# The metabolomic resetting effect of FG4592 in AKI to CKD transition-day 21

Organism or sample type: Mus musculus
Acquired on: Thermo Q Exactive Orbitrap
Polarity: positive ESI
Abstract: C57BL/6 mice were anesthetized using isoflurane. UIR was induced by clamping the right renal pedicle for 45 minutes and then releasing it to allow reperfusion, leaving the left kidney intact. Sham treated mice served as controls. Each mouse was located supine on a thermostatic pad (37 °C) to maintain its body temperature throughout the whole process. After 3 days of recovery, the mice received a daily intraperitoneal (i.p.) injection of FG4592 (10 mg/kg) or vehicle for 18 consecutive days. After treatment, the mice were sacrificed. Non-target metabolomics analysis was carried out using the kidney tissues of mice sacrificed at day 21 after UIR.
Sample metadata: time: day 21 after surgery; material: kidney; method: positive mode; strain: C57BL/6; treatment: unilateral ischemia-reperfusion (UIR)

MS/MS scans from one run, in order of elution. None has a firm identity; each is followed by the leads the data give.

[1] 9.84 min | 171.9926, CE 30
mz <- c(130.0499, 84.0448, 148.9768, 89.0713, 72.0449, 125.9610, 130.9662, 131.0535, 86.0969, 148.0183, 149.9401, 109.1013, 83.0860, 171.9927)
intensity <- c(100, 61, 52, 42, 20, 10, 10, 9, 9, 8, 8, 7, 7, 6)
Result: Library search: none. No confident formula.

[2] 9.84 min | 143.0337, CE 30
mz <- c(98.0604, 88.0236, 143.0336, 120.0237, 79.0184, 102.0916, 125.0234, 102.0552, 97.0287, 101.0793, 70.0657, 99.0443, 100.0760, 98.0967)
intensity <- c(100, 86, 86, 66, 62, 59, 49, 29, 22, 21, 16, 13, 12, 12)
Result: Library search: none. No confident formula. Losses from the precursor: H2O to 125.0234, CH2O2 + H2O to 79.0184. Low-mass fragments fit 125.0234 C6H5O3+, 99.0443 C5H7O2+, 97.0287 C5H5O2+, 79.0184 C5H3O+. The spectrum may be mixed.

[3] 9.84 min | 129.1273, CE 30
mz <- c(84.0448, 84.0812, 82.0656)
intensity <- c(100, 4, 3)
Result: Tentative composition C8H17O+. Some main peaks are unassigned, so the spectrum may be mixed. The spectrum may be mixed.

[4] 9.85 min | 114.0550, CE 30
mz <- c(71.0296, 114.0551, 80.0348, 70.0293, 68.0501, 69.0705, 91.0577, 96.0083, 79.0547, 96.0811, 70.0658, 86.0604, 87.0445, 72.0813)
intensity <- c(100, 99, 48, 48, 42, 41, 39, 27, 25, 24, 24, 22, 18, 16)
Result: C5H8NO2+; most likely C5H7NO2 as [M+H]+. No structure assigned. The spectrum may be mixed.

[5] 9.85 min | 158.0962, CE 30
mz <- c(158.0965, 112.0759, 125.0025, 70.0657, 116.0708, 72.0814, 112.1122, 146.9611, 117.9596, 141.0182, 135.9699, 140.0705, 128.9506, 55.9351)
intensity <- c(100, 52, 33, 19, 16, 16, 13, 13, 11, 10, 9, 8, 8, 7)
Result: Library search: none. No confident formula. Low-mass fragments fit 70.0657 C4H8N+. Often a marker: 70.0657 (proline immonium); isomers are possible. The spectrum may be mixed.

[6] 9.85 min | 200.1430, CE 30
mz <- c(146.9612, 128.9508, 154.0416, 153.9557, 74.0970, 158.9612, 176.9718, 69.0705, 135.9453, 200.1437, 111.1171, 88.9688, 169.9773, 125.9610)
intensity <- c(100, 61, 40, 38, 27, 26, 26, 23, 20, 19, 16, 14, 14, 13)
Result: Likely inorganic or metal-containing ion. A better scan would help confirm this. Confidence 0.78. The spectrum may be mixed.

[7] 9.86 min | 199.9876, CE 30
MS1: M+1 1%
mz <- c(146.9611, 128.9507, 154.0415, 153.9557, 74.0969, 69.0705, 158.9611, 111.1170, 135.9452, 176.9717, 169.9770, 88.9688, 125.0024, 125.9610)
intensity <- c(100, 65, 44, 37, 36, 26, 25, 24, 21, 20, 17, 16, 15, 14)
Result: Likely inorganic or metal-containing ion. Confidence 0.80.

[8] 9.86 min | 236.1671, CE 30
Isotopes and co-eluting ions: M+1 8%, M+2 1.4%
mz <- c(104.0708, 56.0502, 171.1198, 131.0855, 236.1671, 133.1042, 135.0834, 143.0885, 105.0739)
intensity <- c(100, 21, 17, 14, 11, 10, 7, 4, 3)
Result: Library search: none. Candidate ion formulas, none certain: C11H26NO2S+, score 0.10. Low-mass fragments fit 104.0708 C4H10NO2+.

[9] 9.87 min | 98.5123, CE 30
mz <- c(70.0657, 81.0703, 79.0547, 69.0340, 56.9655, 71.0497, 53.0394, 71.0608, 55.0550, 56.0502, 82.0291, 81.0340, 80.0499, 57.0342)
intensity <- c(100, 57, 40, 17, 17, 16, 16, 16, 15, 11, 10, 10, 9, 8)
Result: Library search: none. No confident formula. The spectrum may be mixed.

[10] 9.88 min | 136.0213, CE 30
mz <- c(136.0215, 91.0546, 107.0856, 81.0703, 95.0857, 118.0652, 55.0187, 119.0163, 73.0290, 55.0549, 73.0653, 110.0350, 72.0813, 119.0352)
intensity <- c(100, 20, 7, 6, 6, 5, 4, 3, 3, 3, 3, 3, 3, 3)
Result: Tentative composition C7H6NS+. The call may need more than this one scan. The spectrum may be mixed.

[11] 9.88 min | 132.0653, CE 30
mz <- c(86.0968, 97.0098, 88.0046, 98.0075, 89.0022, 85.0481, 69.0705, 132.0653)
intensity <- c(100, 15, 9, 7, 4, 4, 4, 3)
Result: Tentative composition C5H10NO3+. Some main peaks are unassigned, so the spectrum may be mixed. The spectrum may be mixed.

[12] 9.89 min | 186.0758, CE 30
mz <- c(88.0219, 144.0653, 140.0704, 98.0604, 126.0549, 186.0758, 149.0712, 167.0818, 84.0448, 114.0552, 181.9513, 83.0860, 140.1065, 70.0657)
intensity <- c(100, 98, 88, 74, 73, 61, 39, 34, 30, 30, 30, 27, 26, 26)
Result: Ion formula C8H12NO4+; adduct and structure open. Confidence 1.00. The spectrum may be mixed.
Peak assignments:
  186.0758 = precursor
  144.0653 = C6H10NO3+
  140.0704 = C7H10NO2+
  126.0549 = C6H8NO2+
  114.0552 = C5H8NO2+
  98.0604 = C5H8NO+
  84.0448 = C4H6NO+
  83.0860 = C6H11+
  70.0657 = C4H8N+

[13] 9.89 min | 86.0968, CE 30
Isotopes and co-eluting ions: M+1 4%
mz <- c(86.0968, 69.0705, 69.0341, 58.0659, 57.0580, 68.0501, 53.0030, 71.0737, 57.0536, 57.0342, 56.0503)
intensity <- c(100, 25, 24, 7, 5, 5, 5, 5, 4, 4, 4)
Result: C5H12N+; most likely C5H11N as [M+H]+. No structure assigned.

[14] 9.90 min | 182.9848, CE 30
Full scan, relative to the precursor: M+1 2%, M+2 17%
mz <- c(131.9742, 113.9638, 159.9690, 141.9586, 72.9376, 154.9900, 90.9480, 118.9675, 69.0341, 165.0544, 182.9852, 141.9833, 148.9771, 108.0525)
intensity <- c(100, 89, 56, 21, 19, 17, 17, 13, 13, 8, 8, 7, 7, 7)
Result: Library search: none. No confident formula. Losses from the precursor: CO to 154.9900.

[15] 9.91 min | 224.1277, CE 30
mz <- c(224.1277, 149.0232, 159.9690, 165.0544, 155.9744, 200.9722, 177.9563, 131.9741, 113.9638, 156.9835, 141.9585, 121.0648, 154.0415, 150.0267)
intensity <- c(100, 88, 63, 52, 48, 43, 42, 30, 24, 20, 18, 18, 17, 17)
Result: Tentative composition C12H18NO3+. Some main peaks are unassigned, so the spectrum may be mixed. The spectrum may be mixed.
